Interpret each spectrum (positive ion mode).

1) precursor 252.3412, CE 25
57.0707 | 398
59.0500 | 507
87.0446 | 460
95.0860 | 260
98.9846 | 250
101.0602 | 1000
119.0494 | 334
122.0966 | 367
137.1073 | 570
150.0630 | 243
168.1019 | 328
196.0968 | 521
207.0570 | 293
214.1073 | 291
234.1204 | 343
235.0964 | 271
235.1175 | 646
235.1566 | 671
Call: No confident formula. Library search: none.

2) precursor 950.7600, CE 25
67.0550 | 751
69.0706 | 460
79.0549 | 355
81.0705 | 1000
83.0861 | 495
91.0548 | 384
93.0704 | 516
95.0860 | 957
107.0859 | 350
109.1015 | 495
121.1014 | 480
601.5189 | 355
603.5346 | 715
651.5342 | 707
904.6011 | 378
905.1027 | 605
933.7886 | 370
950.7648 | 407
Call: Low-mass fragments fit 109.1015 C8H13+, 107.0859 C8H11+, 95.0860 C7H11+, 93.0704 C7H9+, 91.0548 C7H7+, 83.0861 C6H11+, 81.0705 C6H9+, 79.0549 C6H7+, 69.0706 C5H9+, 67.0550 C5H7+. No confident formula. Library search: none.

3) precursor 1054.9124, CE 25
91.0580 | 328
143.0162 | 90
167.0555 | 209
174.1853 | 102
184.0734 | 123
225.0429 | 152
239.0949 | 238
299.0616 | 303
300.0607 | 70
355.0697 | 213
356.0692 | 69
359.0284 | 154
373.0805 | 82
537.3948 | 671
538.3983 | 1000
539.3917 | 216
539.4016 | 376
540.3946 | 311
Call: No confident formula. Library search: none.

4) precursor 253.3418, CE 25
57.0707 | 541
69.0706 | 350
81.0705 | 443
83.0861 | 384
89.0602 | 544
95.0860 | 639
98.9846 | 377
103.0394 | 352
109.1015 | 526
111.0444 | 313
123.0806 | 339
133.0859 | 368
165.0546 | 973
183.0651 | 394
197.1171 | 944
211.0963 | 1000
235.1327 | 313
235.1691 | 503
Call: No confident formula. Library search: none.

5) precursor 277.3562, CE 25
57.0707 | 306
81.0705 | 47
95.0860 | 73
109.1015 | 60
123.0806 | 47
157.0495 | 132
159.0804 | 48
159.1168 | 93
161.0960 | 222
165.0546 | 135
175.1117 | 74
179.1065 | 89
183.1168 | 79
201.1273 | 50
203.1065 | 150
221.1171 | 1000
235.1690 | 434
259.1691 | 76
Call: Low-mass fragments fit 57.0707 C4H9+. No confident formula. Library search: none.

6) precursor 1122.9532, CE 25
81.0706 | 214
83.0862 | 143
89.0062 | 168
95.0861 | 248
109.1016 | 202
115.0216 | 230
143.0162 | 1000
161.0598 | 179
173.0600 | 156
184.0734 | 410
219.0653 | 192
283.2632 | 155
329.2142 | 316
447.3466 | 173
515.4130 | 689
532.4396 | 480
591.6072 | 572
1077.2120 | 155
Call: Low-mass fragments fit 109.1016 C8H13+, 95.0861 C7H11+, 83.0862 C6H11+, 81.0706 C6H9+. No confident formula. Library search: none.

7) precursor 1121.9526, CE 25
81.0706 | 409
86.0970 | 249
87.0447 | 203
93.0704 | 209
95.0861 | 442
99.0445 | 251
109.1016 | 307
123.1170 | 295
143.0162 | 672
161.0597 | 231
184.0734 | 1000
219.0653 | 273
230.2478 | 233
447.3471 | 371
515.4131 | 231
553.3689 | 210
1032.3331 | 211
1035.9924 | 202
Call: Low-mass fragments fit 109.1016 C8H13+, 99.0445 C5H7O2+, 95.0861 C7H11+, 93.0704 C7H9+, 87.0447 C4H7O2+, 86.0970 C5H12N+, 81.0706 C6H9+. No confident formula. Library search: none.

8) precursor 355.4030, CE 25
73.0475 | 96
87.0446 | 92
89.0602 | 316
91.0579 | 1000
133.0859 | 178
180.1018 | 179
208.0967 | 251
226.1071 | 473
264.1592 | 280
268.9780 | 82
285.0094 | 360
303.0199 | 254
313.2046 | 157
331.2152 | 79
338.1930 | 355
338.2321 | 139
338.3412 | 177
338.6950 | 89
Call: Low-mass fragments fit 89.0602 C4H9O2+, 87.0446 C4H7O2+. No confident formula. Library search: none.

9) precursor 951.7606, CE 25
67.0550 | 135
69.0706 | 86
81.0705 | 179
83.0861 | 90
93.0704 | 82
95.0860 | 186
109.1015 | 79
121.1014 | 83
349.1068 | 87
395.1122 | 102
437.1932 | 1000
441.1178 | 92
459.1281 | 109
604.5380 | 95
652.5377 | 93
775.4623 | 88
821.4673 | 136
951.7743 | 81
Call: Low-mass fragments fit 109.1015 C8H13+, 95.0860 C7H11+, 93.0704 C7H9+, 83.0861 C6H11+, 81.0705 C6H9+, 69.0706 C5H9+, 67.0550 C5H7+. No confident formula. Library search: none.

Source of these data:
Sample origin: Mus musculus
MS platform: Thermo Q Exactive Plus Orbitrap
Study design: Mice were orally gavaged weekly for 12 weeks with 50 nm nanoplastic or 500 nm microplastic polystyrene particles, or PBS as control. Liver lipidomics was used to assess changes in hepatic lipid metabolism after particle ingestion.
Run details: material: liver; time: 12 weeks; dose: 100 mg/kg body weight weekly; treatment: 50 nm polystyrene nanoplastic; chromatography: None (Direct infusion)
Title: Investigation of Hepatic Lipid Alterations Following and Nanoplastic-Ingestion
